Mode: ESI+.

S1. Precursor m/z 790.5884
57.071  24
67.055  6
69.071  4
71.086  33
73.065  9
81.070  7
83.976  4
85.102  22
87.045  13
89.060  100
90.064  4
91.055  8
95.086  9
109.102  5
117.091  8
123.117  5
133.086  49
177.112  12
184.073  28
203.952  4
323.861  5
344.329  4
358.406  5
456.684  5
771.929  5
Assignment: Ion formula probably C39H84NO14+. This scan alone may not settle the call. Eluted at 6.1 min.
Possible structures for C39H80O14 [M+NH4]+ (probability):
  CCCCCCCCCCCCCOCCOCCOCCOCCOCCOCCOCCOCCOCCOCCOCCOCCOCCO 0.24
  something else 0.76
Fragment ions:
  57.071 C4H9+
  67.055 C5H7+
  69.071 C5H9+
  71.086 C5H11+
  73.065 C4H9O+
  81.070 C6H9+
  85.102 C6H13+
  87.045 C4H7O2+
  89.060 C4H9O2+
  91.055 C7H7+
  95.086 C7H11+
  109.102 C8H13+
  117.091 C6H13O2+
  123.117 C9H15+
  133.086 C6H13O3+
  177.112 C8H17O4+
  184.073 C9H12O4+•

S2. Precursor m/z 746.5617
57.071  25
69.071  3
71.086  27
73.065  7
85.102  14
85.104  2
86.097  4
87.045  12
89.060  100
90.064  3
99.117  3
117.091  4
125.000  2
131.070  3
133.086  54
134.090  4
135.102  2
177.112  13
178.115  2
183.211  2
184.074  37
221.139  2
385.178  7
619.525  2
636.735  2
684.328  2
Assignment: Low-mass fragments fit 133.086 C6H13O3+, 89.060 C4H9O2+, 87.045 C4H7O2+, 85.102 C6H13+. Possible markers: 133.086 (polyethylene glycol unit), 89.060 (polyethylene glycol unit). No formula scored well. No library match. Eluted at 6.1 min.

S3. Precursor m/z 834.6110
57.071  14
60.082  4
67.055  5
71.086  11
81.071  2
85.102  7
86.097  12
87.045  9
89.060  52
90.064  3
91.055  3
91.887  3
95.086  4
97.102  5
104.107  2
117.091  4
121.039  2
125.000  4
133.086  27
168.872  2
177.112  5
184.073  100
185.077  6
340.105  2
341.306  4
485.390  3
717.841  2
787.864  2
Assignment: Low-mass fragments fit 133.086 C6H13O3+, 89.060 C4H9O2+, 87.045 C4H7O2+, 86.097 C5H12N+, 85.102 C6H13+. Possible markers: 133.086 (polyethylene glycol unit), 89.060 (polyethylene glycol unit). No formula scored well. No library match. Eluted at 6.1 min.

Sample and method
Sample origin: Homo sapiens
Instrument: Q Exactive
Study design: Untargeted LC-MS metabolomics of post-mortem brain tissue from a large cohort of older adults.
Material: brain tissue
Dataset: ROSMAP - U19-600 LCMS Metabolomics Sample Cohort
